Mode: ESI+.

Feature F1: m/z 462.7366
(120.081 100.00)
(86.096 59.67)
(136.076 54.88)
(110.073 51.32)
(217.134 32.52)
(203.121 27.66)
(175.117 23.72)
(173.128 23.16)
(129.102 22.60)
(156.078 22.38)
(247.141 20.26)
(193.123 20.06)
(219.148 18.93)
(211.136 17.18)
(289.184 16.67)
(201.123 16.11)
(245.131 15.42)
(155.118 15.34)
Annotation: Small ions: 120.081 C8H10N+, 86.096 C5H12N+. Often a marker: 120.081 (phenylalanine immonium), 86.096 (leucine or isoleucine immonium); isomers are possible. Retention 234 s.

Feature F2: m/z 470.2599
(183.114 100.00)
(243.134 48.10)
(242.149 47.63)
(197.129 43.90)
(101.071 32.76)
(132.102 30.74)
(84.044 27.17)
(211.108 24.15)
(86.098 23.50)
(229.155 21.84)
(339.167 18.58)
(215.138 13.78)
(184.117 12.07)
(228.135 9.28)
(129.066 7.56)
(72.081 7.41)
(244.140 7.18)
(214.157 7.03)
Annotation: Ion C21H36N5O7+, likely [M+H]+ of C21H35N5O7; structure open. Likely class: Polypeptides. (p = 0.85). Retention 230 s.
Chance of each structure for C21H35N5O7 [M+H]+: CC(C)CC(NC(=O)C(CCC(N)=O)NC(=O)C(NC(=O)C1CCC(=O)N1)C(C)C)C(=O)O (in silico) 0.08; CCC(C)C(NC(=O)C(CCC(N)=O)NC(=O)C(NC(=O)C1CCC(=O)N1)C(C)C)C(=O)O (in silico) 0.07; something else 0.85

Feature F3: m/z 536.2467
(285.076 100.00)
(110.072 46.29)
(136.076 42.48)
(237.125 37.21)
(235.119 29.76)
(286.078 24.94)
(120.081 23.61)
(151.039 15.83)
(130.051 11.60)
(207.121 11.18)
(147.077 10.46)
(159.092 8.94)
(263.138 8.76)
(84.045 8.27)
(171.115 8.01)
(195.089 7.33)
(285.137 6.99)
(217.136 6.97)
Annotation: Small ions: 147.077 C5H11N2O3+, 130.051 C5H8NO3+, 120.081 C8H10N+. Often a marker: 120.081 (phenylalanine immonium); isomers are possible. Retention 232 s.

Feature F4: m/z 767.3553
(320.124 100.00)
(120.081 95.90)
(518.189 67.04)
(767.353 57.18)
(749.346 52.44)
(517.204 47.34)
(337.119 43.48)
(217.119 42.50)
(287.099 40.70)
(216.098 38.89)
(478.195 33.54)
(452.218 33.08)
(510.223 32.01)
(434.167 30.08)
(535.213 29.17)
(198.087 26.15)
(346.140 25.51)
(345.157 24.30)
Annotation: Precursor loses H2O to 749.346. Small ions: 120.081 C8H10N+. Often a marker: 120.081 (phenylalanine immonium); isomers are possible. Retention 226 s.

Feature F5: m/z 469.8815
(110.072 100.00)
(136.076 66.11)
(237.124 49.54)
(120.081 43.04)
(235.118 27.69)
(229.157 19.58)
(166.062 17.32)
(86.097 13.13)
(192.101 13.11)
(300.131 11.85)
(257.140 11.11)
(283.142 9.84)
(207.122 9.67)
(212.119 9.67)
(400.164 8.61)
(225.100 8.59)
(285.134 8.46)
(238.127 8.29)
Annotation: Small ions: 120.081 C8H10N+, 86.097 C5H12N+. Often a marker: 120.081 (phenylalanine immonium); isomers are possible. Retention 233 s.

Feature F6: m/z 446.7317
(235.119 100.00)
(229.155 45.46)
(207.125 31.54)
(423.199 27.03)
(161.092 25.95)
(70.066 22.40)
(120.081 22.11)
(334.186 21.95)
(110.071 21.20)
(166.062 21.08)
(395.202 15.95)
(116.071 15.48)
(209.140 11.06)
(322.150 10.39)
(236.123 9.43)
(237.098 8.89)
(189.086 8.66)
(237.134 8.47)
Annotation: Small ions: 161.092 C6H13N2O3+, 120.081 C8H10N+, 70.066 C4H8N+. Often a marker: 120.081 (phenylalanine immonium), 70.066 (proline immonium); isomers are possible. Retention 238 s.

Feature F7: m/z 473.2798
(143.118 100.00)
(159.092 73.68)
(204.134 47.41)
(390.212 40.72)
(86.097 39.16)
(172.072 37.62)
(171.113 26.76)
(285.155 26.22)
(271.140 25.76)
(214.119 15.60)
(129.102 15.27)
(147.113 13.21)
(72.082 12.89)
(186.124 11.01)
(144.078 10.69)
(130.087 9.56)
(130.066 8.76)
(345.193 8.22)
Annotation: Small ions: 159.092 C10H11N2+, 147.113 C6H15N2O2+, 86.097 C5H12N+. Often a marker: 159.092 (tryptophan immonium), 86.097 (leucine or isoleucine immonium); isomers are possible. Retention 235 s.

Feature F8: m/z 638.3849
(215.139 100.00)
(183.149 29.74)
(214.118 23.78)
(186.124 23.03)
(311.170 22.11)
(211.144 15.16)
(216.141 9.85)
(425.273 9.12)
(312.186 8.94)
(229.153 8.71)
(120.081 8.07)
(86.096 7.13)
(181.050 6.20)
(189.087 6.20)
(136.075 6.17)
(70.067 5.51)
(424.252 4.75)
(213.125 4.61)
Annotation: Ion C30H52N7O8+, likely [M+H]+ of C30H51N7O8; structure open. Likely class: Polypeptides. (p = 0.88). Retention 237 s.

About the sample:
Source: Acinonyx jubatus
MS platform: maXis
Time: Pre-transition
Health: healthy
Method: C18 positive ESI maXis
Treatment: diet change to new meat diet
Material: feces
Dataset: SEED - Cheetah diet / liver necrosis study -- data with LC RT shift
